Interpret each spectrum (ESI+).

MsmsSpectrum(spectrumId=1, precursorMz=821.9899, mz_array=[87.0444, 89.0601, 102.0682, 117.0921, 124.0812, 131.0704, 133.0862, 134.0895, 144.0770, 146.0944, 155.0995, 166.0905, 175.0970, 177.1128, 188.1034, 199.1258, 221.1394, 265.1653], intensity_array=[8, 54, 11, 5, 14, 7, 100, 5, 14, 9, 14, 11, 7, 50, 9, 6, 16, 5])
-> Low-mass fragments fit 133.0862 C6H13O3+, 131.0704 C6H11O3+, 89.0601 C4H9O2+, 87.0444 C4H7O2+. Often a marker: 133.0862 (polyethylene glycol unit), 89.0601 (polyethylene glycol unit); isomers are possible. No formula scored well. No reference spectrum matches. Retention 4.9 min.

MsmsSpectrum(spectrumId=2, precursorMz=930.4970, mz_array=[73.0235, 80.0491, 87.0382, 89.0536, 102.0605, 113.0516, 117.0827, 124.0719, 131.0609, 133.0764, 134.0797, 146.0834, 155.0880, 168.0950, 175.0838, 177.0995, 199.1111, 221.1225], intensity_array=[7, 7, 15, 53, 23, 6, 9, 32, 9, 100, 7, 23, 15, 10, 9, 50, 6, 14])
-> Low-mass fragments fit 133.0764 C8H9N2+, 131.0609 C8H7N2+, 80.0491 C5H6N+. No formula scored well. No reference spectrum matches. Retention 5.5 min.

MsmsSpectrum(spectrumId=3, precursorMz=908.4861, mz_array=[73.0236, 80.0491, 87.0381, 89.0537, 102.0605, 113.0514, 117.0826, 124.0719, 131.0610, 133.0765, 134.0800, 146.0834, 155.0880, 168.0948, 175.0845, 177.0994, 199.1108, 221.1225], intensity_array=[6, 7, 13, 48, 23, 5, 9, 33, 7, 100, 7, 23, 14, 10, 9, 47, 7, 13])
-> Low-mass fragments fit 133.0765 C8H9N2+, 80.0491 C5H6N+. No formula scored well. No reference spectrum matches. Retention 5.5 min.

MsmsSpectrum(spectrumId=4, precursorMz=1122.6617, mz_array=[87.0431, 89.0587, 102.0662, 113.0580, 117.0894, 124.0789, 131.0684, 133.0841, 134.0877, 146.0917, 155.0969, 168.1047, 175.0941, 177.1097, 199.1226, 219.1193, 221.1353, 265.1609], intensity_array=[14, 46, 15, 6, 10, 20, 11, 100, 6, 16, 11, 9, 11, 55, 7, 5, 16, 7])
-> Low-mass fragments fit 146.0917 C5H12N3O2+, 102.0662 C3H8N3O+. No formula scored well. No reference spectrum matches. Retention 5.4 min.

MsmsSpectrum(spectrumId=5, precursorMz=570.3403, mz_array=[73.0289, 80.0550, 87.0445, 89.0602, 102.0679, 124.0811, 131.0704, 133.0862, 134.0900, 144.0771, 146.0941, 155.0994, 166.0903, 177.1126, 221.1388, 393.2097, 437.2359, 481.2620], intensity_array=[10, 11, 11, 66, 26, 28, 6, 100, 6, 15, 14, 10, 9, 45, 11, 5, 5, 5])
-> Low-mass fragments fit 133.0862 C6H13O3+, 131.0704 C6H11O3+, 89.0602 C4H9O2+, 87.0445 C4H7O2+, 73.0289 C3H5O2+. Often a marker: 133.0862 (polyethylene glycol unit), 89.0602 (polyethylene glycol unit); isomers are possible. No formula scored well. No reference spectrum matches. Retention 4.9 min.

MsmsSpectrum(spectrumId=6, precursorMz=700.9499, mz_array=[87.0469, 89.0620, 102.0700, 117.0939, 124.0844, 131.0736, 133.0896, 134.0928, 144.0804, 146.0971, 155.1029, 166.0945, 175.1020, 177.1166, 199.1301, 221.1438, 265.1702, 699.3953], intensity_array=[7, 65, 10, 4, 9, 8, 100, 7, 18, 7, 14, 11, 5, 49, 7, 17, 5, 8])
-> Low-mass fragments fit 146.0971 C10H12N+, 144.0804 C10H10N+. No formula scored well. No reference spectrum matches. Retention 4.8 min.

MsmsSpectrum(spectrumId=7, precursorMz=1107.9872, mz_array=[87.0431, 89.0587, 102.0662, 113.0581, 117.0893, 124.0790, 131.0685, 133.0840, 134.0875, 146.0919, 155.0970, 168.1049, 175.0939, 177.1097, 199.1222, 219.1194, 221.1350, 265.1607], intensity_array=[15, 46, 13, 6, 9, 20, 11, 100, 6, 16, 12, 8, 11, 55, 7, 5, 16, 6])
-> Low-mass fragments fit 146.0919 C5H12N3O2+, 102.0662 C3H8N3O+. No formula scored well. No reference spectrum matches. Retention 5.4 min.

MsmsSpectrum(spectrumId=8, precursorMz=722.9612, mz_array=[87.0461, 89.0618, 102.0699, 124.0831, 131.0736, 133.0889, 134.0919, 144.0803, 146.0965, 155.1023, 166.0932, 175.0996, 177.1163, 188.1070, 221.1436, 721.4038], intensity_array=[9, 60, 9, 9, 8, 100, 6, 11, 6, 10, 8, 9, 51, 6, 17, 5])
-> Low-mass fragments fit 146.0965 C10H12N+, 144.0803 C10H10N+. No formula scored well. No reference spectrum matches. Retention 4.8 min.

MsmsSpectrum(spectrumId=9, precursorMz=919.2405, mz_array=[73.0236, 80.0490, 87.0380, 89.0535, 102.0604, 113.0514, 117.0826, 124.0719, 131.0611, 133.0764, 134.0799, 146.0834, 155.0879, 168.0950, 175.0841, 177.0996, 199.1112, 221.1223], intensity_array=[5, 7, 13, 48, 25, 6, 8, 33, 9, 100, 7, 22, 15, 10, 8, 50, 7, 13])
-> Low-mass fragments fit 133.0764 C8H9N2+, 80.0490 C5H6N+. No formula scored well. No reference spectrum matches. Retention 5.5 min.

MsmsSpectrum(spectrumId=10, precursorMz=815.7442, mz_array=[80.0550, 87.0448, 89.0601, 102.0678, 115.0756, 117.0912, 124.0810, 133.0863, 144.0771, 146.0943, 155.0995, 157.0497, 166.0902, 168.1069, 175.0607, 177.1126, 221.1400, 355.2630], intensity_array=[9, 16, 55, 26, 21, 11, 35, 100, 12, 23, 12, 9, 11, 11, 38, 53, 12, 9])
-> Low-mass fragments fit 133.0863 C6H13O3+, 117.0912 C6H13O2+, 115.0756 C6H11O2+, 89.0601 C4H9O2+, 87.0448 C4H7O2+. Often a marker: 133.0863 (polyethylene glycol unit), 89.0601 (polyethylene glycol unit); isomers are possible. No formula scored well. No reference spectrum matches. Retention 5.8 min.

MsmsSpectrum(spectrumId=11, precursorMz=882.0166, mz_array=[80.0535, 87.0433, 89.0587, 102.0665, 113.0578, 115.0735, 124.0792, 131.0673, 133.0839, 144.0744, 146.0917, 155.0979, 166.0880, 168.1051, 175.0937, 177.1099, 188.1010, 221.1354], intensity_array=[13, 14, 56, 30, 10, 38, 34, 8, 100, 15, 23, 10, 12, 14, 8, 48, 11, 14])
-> Low-mass fragments fit 146.0917 C5H12N3O2+, 87.0433 C4H7O2+. No formula scored well. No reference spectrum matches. Retention 5.9 min.

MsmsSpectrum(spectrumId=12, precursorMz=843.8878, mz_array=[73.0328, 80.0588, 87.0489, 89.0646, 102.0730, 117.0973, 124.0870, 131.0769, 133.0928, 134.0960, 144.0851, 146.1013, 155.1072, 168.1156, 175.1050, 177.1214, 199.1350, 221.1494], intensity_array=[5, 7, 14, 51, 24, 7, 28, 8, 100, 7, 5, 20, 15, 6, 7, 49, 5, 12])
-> Low-mass fragments fit 155.1072 C9H15O2+, 124.0870 C6H10N3+. No formula scored well. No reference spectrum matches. Retention 5.3 min.

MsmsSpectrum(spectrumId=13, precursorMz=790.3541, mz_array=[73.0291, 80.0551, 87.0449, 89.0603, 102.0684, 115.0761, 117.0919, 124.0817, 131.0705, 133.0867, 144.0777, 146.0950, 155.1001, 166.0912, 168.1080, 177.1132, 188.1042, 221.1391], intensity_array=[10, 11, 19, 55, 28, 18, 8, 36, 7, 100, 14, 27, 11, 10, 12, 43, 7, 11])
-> Low-mass fragments fit 133.0867 C6H13O3+, 131.0705 C6H11O3+, 117.0919 C6H13O2+, 115.0761 C6H11O2+, 89.0603 C4H9O2+, 87.0449 C4H7O2+, 73.0291 C3H5O2+. Often a marker: 133.0867 (polyethylene glycol unit), 89.0603 (polyethylene glycol unit); isomers are possible. No formula scored well. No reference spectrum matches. Retention 5.8 min.

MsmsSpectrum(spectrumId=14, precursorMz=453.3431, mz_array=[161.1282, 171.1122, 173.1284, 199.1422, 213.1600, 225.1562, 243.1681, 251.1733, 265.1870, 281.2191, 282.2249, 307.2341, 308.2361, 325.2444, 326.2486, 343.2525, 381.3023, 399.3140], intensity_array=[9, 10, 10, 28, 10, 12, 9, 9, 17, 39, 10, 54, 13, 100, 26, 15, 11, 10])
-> Ion formula probably C24H45N4O4+. The call may need more than this one scan. Retention 5.9 min.

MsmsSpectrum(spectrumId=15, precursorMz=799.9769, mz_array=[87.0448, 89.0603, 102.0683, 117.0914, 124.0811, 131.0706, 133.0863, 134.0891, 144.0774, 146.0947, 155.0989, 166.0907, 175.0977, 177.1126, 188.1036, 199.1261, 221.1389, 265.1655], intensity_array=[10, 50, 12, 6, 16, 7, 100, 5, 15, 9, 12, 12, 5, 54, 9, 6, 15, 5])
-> Low-mass fragments fit 133.0863 C6H13O3+, 131.0706 C6H11O3+, 117.0914 C6H13O2+, 89.0603 C4H9O2+, 87.0448 C4H7O2+. Often a marker: 133.0863 (polyethylene glycol unit), 89.0603 (polyethylene glycol unit); isomers are possible. No formula scored well. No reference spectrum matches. Retention 4.9 min.

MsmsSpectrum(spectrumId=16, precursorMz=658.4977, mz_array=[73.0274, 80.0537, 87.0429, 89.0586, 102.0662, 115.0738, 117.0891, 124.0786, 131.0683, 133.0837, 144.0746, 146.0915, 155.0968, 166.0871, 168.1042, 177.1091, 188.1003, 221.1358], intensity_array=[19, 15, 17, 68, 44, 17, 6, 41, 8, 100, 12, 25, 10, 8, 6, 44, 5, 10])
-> Low-mass fragments fit 166.0871 C9H12NO2+, 102.0662 C3H8N3O+. No formula scored well. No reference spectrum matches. Retention 5.8 min.

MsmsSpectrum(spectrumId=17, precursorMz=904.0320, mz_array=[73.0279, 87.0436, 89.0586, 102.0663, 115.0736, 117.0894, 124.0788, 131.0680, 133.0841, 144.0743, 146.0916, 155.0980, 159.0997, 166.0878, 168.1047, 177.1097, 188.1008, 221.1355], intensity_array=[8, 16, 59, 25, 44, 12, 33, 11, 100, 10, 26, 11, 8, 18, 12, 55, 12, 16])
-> Low-mass fragments fit 146.0916 C5H12N3O2+, 87.0436 C4H7O2+, 73.0279 C3H5O2+. No formula scored well. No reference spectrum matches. Retention 5.9 min.

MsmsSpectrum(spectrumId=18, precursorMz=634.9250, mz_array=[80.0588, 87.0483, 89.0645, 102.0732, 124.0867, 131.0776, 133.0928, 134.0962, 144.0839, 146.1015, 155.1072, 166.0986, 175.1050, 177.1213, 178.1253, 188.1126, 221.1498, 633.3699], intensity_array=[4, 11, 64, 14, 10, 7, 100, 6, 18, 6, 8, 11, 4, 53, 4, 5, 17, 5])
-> Low-mass fragments fit 155.1072 C9H15O2+, 124.0867 C6H10N3+. No formula scored well. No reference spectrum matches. Retention 4.7 min.

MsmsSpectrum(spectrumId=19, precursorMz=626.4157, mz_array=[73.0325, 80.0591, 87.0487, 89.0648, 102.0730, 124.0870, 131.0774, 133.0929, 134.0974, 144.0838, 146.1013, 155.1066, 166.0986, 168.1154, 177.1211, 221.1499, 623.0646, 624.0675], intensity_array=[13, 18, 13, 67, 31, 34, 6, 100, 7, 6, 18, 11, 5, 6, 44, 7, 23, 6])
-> Low-mass fragments fit 155.1066 C9H15O2+, 124.0870 C6H10N3+. No formula scored well. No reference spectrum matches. Retention 5.3 min.

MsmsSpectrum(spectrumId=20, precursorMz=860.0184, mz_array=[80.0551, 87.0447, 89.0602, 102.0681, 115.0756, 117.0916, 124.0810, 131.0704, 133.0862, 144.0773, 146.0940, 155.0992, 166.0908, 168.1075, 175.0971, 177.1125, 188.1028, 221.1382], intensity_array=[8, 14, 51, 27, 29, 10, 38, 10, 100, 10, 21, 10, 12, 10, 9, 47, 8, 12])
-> Low-mass fragments fit 133.0862 C6H13O3+, 131.0704 C6H11O3+, 117.0916 C6H13O2+, 115.0756 C6H11O2+, 89.0602 C4H9O2+, 87.0447 C4H7O2+. Often a marker: 133.0862 (polyethylene glycol unit), 89.0602 (polyethylene glycol unit); isomers are possible. No formula scored well. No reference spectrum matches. Retention 5.8 min.

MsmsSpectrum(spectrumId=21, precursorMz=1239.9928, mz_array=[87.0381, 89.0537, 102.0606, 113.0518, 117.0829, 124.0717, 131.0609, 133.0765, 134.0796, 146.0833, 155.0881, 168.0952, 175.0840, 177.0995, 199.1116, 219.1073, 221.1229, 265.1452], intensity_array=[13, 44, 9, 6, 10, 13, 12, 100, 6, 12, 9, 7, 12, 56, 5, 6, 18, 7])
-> Low-mass fragments fit 133.0765 C8H9N2+, 131.0609 C8H7N2+. No formula scored well. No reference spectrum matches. Retention 5.5 min.

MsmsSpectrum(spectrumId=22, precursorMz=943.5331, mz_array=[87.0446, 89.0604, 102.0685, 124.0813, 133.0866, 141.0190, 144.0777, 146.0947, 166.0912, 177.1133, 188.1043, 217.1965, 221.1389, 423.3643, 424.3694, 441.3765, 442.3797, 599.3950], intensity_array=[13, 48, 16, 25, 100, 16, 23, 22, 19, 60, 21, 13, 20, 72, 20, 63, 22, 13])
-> Low-mass fragments fit 141.0190 C6H5O4+, 133.0866 C6H13O3+, 89.0604 C4H9O2+, 87.0446 C4H7O2+. Often a marker: 133.0866 (polyethylene glycol unit), 89.0604 (polyethylene glycol unit); isomers are possible. No formula scored well. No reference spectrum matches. Retention 5.8 min.

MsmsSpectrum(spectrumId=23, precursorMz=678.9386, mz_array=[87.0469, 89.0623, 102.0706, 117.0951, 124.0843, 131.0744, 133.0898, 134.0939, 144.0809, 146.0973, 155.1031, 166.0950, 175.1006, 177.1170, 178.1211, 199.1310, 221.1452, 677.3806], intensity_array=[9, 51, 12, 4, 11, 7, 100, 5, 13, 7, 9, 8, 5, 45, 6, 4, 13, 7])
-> Low-mass fragments fit 146.0973 C10H12N+, 144.0809 C10H10N+. No formula scored well. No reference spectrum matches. Retention 4.7 min.

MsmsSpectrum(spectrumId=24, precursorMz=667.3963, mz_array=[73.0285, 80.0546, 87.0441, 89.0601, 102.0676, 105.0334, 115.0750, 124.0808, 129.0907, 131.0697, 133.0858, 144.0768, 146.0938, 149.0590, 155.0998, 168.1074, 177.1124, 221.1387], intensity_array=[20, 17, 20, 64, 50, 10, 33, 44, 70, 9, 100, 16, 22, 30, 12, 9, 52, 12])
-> Low-mass fragments fit 144.0768 C5H10N3O2+, 89.0601 C4H9O2+, 87.0441 C4H7O2+, 73.0285 C3H5O2+. Often a marker: 89.0601 (polyethylene glycol unit); isomers are possible. No formula scored well. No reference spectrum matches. Retention 5.9 min.

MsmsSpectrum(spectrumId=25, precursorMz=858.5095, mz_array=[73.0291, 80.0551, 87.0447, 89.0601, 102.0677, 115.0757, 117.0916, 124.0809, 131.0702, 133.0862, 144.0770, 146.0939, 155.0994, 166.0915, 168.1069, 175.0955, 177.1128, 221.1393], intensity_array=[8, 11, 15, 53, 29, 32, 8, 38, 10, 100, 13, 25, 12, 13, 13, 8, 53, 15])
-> Low-mass fragments fit 133.0862 C6H13O3+, 131.0702 C6H11O3+, 117.0916 C6H13O2+, 115.0757 C6H11O2+, 89.0601 C4H9O2+, 87.0447 C4H7O2+, 73.0291 C3H5O2+. Often a marker: 133.0862 (polyethylene glycol unit), 89.0601 (polyethylene glycol unit); isomers are possible. No formula scored well. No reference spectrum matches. Retention 5.8 min.

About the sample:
Sample origin: Homo sapiens
Instrument: maXis
Study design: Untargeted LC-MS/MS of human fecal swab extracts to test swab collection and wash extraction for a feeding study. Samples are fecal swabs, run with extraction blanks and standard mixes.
Sample: method: C18 RP-UHPLC, positive ESI, Bruker maXis Impact HD; extract: 90% ethanol, resuspended in 50% methanol; material: feces (swab extract)
Dataset: feeding study
Repository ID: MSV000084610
